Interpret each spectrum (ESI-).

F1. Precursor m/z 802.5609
{"mzs": [84.959, 91.977, 159.963, 255.234, 279.233, 504.172, 600.741, 725.872], "intensities": [78, 306, 96, 322, 1000, 94, 98, 89], "annotation": ["", "", "", "C16H31O2-", "C18H31O2-", "", "", ""]}
Identity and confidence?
Ion C43H81NO10P-, likely [M+HCOO]- of C42H80NO8P; structure open. Estimated probability 0.77. tR 11.4 min. Energy setting: 27.5.

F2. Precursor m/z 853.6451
{"mzs": [78.959, 91.972, 91.978, 168.044, 793.624], "intensities": [160, 40, 90, 492, 1000], "annotation": ["O3P-", "", "", "C4H11NO4P-", "C46H86N2O6P- (C2H4O2 lost)"]}
Which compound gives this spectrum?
Likely the lipid SM 42:4;O2 (C47H89N2O6P, [M+HCOO]-). Estimated probability 0.88. tR 11.5 min. Energy setting: 27.5.

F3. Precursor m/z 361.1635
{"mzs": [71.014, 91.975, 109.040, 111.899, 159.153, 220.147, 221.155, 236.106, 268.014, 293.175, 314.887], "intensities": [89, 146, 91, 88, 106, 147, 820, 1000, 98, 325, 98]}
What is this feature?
Tentative formulas, best first: C20H25O6- (score 0.53, explains 70%). Top candidate: [M-H]- of C20H26O6. Assuming C20H25O6-: peaks explained: 221.155 C14H21O2-, 71.014 C3H3O2-. tR 11.5 min. Energy setting: 27.5.

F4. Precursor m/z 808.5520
{"mzs": [91.975, 134.150, 259.243, 303.233, 358.082, 439.069, 522.320, 535.128], "intensities": [137, 31, 103, 1000, 35, 34, 66, 33], "annotation": ["", "", "C19H31-", "C20H31O2-", "", "", "C25H49NO8P-", ""]}
Best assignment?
Ion C45H79NO9P-, likely [M-H]- of C45H80NO9P; structure open. Likely class: Glycerophospholipids. Estimated probability 0.84. tR 11.5 min. Energy setting: 27.5.
Candidates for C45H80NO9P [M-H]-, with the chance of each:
19% CCCCCC=CCC=CCC=CCC=CCCCC(=O)OC(COC(C)=O)COP(=O)(O)OCCNC(=O)CCCCCCCCCCCCCCCCC
12% CCCCCC=CCC=CCC=CCC=CCCCC(=O)OCC(COP(=O)(O)OCCNC(=O)CCCCCCCCCCCCCCCCC)OC(C)=O
3% CCCCCC=CCC=CCC=CCC=CCCCC(=O)OCC(COP(=O)(O)OCCNC(=O)CCCCCCC)OC(=O)CCCCCCCCCCC
3% CCCCCC=CCC=CCC=CCC=CCCCC(=O)OCC(COP(=O)(O)OCCNC(=O)CCCCC)OC(=O)CCCCCCCCCCCCC
63% other

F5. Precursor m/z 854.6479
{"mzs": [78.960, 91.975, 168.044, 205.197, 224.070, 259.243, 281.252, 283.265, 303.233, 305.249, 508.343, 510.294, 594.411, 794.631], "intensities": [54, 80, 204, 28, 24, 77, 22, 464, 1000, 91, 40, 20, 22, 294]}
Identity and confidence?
Likely the lipid SM 42:4;O2 (C47H89N2O6P, [M+HCOO]-). The selected precursor is its M+1 isotope peak. Estimated probability 0.82. The spectrum may be mixed. tR 11.5 min. Energy setting: 27.5.

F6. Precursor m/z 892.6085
{"mzs": [91.972, 91.978, 110.026, 257.168, 283.243, 297.279, 305.373, 327.233, 368.261, 400.213, 786.201, 832.914, 886.133], "intensities": [392, 673, 243, 237, 535, 1000, 231, 777, 244, 224, 247, 237, 230], "annotation": ["", "", "C5H4NO2-", "", "C21H31-", "C19H37O2-", "", "", "", "", "", "", ""]}
Which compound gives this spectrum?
Ion C50H87NO10P-, likely [M+HCOO]- of C49H86NO8P; structure open. Likely class: Glycerophospholipids. Estimated probability 0.81. tR 11.5 min. Energy setting: 27.5.

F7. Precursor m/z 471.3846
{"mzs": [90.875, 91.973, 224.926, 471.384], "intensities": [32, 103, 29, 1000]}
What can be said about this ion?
Tentative composition C31H51O3-. tR 11.6 min. Energy setting: 27.5.

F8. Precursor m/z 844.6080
{"mzs": [59.014, 66.061, 91.972, 91.978, 98.123, 279.233, 281.249, 283.264, 295.264, 297.280, 307.263, 505.170], "intensities": [54, 35, 84, 100, 42, 1000, 519, 215, 395, 120, 60, 49], "annotation": ["C2H3O2-", "", "", "", "", "C18H31O2-", "C18H33O2-", "C18H35O2-", "C19H35O2-", "C19H37O2-", "C20H35O2-", ""]}
What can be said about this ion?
Tentative composition C46H87NO10P-. Estimated probability 0.66. tR 11.6 min. Energy setting: 27.5.

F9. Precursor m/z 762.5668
{"mzs": [91.973, 167.790, 169.846, 182.829, 220.741, 255.233, 464.316, 702.548], "intensities": [98, 45, 43, 41, 43, 1000, 71, 66], "annotation": ["", "", "", "", "", "C16H31O2-", "C23H47NO6P-", "C39H77NO7P- (C2H4O2 lost)"]}
Which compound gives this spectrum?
Ion C41H81NO9P-, likely [M+HCOO]- of C40H80NO7P; structure open. Likely class: Glycerophospholipids. Estimated probability 0.85. tR 11.6 min. Energy setting: 27.5.

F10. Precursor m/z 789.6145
{"mzs": [61.089, 79.052, 91.973, 97.040, 168.045, 281.248, 282.253, 523.644, 729.588], "intensities": [122, 147, 421, 149, 372, 945, 838, 170, 1000], "annotation": ["", "", "", "C4H5N2O-", "", "C18H33O2-", "", "", ""]}
What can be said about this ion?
Tentative composition C43H86N2O8P-. Estimated probability 0.85. The spectrum may be mixed. tR 11.6 min. Energy setting: 27.5.

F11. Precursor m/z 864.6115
{"mzs": [91.973, 109.030, 143.946, 283.240, 305.249, 327.233, 444.493, 494.362, 615.805, 804.594], "intensities": [242, 88, 97, 435, 300, 1000, 98, 263, 124, 181], "annotation": ["", "C6H5O2-", "", "", "C20H33O2-", "", "", "", "", "C47H83NO7P- (C2H4O2 lost)"]}
What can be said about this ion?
A weak lead: PC O-40:6, C48H86NO7P, [M+HCOO]-. Estimated probability 0.69. tR 11.8 min. Energy setting: 27.5.

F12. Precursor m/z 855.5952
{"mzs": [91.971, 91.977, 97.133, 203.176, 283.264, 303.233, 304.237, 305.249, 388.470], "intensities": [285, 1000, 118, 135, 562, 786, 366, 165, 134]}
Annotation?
The ion is C47H85NO10P-. The selected precursor is its M+1 isotope peak. tR 11.8 min. Energy setting: 27.5.

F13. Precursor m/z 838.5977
{"mzs": [64.930, 91.976, 103.986, 224.215, 259.245, 303.233, 492.343, 679.397, 779.576], "intensities": [66, 391, 80, 83, 93, 1000, 121, 90, 100], "annotation": ["", "", "", "", "C19H31-", "C20H31O2-", "C25H51NO6P-", "", ""]}
Annotation?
Ion C47H85NO9P-, likely [M+HCOO]- of C46H84NO7P; structure open. Likely class: Glycerophospholipids. Estimated probability 0.71. tR 11.8 min. Energy setting: 27.5.

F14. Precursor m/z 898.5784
{"mzs": [87.009, 91.977, 112.987, 327.951, 786.014], "intensities": [179, 659, 1000, 143, 157], "annotation": ["C3H3O3-", "", "", "", ""]}
Which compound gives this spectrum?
Tentative composition C46H86NNaO12P-. Another ion of the same compound would help confirm this. Estimated probability 0.73. tR 11.8 min. Energy setting: 27.5.

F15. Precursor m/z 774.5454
{"mzs": [59.014, 78.960, 82.100, 91.976, 105.072, 140.013, 177.166, 196.039, 229.197, 267.268, 283.243, 327.233, 405.751, 446.302, 464.315, 503.775, 508.082, 774.544], "intensities": [63, 25, 26, 97, 26, 68, 28, 74, 122, 30, 597, 1000, 25, 144, 420, 27, 26, 34], "annotation": ["C2H3O2-", "", "", "", "", "", "", "C5H11NO5P-", "C17H25-", "", "C21H31-", "", "", "C23H45NO5P-", "", "", "", "C45H77NO7P- (precursor)"]}
Which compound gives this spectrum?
A weak lead: PE O-40:7, C45H78NO7P, [M-H]-. Estimated probability 0.57. tR 11.9 min. Energy setting: 27.5.

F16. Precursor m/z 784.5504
{"mzs": [91.973, 119.961, 119.970, 279.233, 281.249, 429.495, 677.918], "intensities": [70, 41, 39, 1000, 85, 47, 48], "annotation": ["", "", "", "C18H31O2-", "C18H33O2-", "", ""]}
Identity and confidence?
Tentatively CCCCCC=CCC=CCCCCCCCC(=O)OC(COC(=O)CCCCCCCCCCCCCCC)COP(=O)(O)OCCNC(=O)CCC or a related isomer (C43H80NO9P, [M-H]-). Likely class: Glycerophospholipids. Estimated probability 0.51. tR 11.9 min. Energy setting: 27.5.
Candidates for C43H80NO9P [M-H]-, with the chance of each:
6% CCCCCC=CCC=CCCCCCCCC(=O)OC(COC(=O)CCCCCCCCCCCCCCC)COP(=O)(O)OCCNC(=O)CCC
6% CCCCCC=CCC=CCCCCCCCC(=O)OC(COC(C)=O)COP(=O)(O)OCCNC(=O)CCCCCCCCCCCCCCCCC
4% CCCCCC=CCC=CCCCCCCCC(=O)OCC(COP(=O)(O)OCCNC(=O)CCCCCCCCCCCCCCCCC)OC(C)=O
84% other

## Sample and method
Sample origin: Mus musculus
MS platform: Thermo Q Exactive Orbitrap
Study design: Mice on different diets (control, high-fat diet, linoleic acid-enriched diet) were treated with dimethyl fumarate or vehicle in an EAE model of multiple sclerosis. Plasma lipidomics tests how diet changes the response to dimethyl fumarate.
Run details: medium: linoleic acid-enriched diet; treatment: vehicle; material: blood plasma; sample source: Plasma; chromatography: Reversed phase; Thermo Acclaim C30 (150 x 2.1mm,3um)
Study: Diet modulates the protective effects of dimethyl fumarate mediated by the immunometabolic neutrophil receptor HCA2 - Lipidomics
